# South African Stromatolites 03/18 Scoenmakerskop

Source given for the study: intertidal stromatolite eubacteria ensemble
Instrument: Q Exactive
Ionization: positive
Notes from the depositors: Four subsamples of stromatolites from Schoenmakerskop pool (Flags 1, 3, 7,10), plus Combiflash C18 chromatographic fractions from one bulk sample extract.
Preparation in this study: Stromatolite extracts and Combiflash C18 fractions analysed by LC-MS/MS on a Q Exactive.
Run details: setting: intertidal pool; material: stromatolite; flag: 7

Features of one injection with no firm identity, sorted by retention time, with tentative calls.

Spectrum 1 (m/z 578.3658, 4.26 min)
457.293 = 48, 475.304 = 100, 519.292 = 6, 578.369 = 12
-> Tentative formulas, best first: C30H53NNaO8+, score 0.21.

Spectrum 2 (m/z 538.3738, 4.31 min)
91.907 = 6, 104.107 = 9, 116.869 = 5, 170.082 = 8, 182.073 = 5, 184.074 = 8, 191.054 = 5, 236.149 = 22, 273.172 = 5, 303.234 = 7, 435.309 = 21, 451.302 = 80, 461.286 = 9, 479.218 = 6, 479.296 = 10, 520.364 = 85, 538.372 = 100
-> Precursor loses H2O to 520.364. Low-mass fragments fit 170.082 C8H12NO3+, 104.107 C5H14NO+. Tentative formulas, best first: C28H53NNaO7+, score 0.25.

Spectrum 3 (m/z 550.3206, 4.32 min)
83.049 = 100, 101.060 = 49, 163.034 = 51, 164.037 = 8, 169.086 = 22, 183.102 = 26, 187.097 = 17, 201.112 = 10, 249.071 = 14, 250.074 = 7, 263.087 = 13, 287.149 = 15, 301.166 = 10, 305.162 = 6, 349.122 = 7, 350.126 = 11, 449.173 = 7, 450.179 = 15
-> Low-mass fragments fit 101.060 C5H9O2+, 83.049 C5H7O+.

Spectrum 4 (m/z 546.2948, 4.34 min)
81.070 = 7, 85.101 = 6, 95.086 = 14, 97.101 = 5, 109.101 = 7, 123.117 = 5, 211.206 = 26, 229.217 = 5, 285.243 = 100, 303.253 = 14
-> Tentatively the lipid SQMG 14:0 (C23H44O11S, [M+NH4]+).
Fragment ions: 303.253 = C17H35O4+ | 285.243 = C17H33O3+ | 229.217 = C14H29O2+ | 211.206 = C14H27O+ | 123.117 = C9H15+ | 109.101 = C8H13+ | 97.101 = C7H13+ | 95.086 = C7H11+ | 85.101 = C6H13+ | 81.070 = C6H9+

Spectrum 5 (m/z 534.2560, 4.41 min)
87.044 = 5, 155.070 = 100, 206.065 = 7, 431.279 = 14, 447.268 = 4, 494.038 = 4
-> Ion C24H40NO12+, likely [M+NH4]+ of C24H36O12; structure open. This scan alone may not settle the call.
Fragment ions: 206.065 = C7H12NO6+ | 155.070 = C8H11O3+ | 87.044 = C4H7O2+
Ranked candidates for C24H36O12 [M+NH4]+: CC1CC(=O)OC(C)CC(=O)OC(C)CC(=O)OC(C)CC(=O)OC(C)CC(=O)OC(C)CC(=O)O1, p=48% | CCC1OC(=O)C(CC)OC(=O)C(CC)OC(=O)C(CC)OC(=O)C(CC)OC(=O)C(CC)OC1=O, p=7% | other, p=45%

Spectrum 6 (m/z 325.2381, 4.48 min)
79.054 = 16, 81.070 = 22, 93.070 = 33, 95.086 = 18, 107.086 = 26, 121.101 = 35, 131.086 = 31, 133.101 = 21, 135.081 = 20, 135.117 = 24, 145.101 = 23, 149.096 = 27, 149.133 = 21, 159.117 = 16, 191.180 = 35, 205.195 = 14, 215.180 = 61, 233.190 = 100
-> Likely the lipid MG 16:3 (C19H32O4, [M+H]+).
Fragment ions: 233.190 = C16H25O+ | 215.180 = C16H23+ | 205.195 = C15H25+ | 191.180 = C14H23+ | 159.117 = C12H15+ | 149.133 = C11H17+ | 149.096 = C10H13O+ | 145.101 = C11H13+ | 135.117 = C10H15+ | 135.081 = C9H11O+ | 133.101 = C10H13+ | 131.086 = C10H11+ | 121.101 = C9H13+ | 107.086 = C8H11+ | 95.086 = C7H11+ | 93.070 = C7H9+ | 81.070 = C6H9+ | 79.054 = C6H7+

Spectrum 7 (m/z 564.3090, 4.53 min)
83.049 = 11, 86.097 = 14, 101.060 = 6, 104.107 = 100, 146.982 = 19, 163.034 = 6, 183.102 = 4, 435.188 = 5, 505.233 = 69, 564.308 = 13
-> Likely the lipid LPC 20:5 (C28H48NO7P, [M+Na]+).
Fragment ions: 564.308 = C28H48NNaO7P+ (precursor) | 505.233 = C25H39NaO7P+ | 183.102 = C10H15O3+ | 146.982 = C2H5NaO4P+ | 104.107 = C5H14NO+ | 101.060 = C5H9O2+ | 86.097 = C5H12N+ | 83.049 = C5H7O+

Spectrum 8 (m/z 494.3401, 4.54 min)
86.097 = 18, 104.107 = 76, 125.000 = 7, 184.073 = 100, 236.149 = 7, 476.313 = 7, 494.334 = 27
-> Tentative formulas, best first: C28H49NO4P+, score 0.72. The first would be C28H48NO4P as [M+H]+. If C28H49NO4P+: assigned ions: 184.073 C5H15NO4P+, 125.000 C2H6O4P+, 104.107 C5H14NO+, 86.097 C5H12N+.
